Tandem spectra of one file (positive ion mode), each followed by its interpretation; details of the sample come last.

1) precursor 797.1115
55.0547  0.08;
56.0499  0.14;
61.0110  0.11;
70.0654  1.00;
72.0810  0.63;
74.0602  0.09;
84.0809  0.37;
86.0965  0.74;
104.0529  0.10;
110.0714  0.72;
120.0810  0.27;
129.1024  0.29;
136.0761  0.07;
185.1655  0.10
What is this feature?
By mass alone: 136.0761 C8H10NO+, 129.1024 C6H13N2O+, 120.0810 C8H10N+, 110.0714 C5H8N3+, 86.0965 C5H12N+, 84.0809 C5H10N+, 74.0602 C3H8NO+, 72.0810 C4H10N+, 70.0654 C4H8N+, 56.0499 C3H6N+, 55.0547 C4H7+. Often a marker: 120.0810 (phenylalanine immonium), 110.0714 (histidine immonium), 86.0965 (leucine or isoleucine immonium); isomers are possible. RT = 4.1 min

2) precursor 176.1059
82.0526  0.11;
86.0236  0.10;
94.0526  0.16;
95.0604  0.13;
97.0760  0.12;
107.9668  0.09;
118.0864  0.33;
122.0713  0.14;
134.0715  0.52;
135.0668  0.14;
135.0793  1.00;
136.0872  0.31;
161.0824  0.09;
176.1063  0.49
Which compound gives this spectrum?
By mass alone: 161.0824 C8H9N4+, 136.0872 C7H10N3+, 135.0668 C6H7N4+, 134.0715 C7H8N3+, 122.0713 C6H8N3+. RT = 8.2 min

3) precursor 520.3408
59.0497  0.08 (C3H7O+);
66.9720  0.05;
86.0965  0.12 (C5H12N+);
89.9414  0.05;
90.9769  0.12;
91.8911  0.11;
100.0442  0.05;
125.9254  0.06;
184.0735  1.00 (C5H15NO4P+);
212.9678  0.05;
288.0036  0.06;
401.8361  0.07;
408.3538  0.06;
494.0362  0.06
Best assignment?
Probably LPC 18:2, C26H50NO7P, as [M+H]+. RT = 5.1 min

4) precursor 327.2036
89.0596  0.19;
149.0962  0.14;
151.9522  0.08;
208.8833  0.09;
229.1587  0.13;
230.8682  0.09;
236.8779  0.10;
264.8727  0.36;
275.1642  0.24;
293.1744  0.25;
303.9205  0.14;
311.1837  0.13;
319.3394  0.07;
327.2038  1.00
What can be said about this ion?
By mass alone: 149.0962 C10H13O+, 89.0596 C4H9O2+. Often a marker: 89.0596 (polyethylene glycol unit); isomers are possible. RT = 4.5 min

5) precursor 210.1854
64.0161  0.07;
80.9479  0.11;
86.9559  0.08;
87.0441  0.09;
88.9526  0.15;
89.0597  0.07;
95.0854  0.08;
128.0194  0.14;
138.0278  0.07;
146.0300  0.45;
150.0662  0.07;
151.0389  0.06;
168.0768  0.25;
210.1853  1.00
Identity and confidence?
Best ion formula, uncertain: C13H24NO+. Another ion of the same compound would help confirm this. RT = 4.3 min

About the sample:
Sample origin: Homo sapiens
Instrument: Q Exactive
Preparation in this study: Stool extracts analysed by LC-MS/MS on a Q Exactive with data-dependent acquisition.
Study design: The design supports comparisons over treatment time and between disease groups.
Sample metadata: time: week 0; material: feces; clinical group: ulcerative colitis
Data set: Untargeted Metabolomics Samples UCSD
Tags: untargeted metabolomics, LCMS
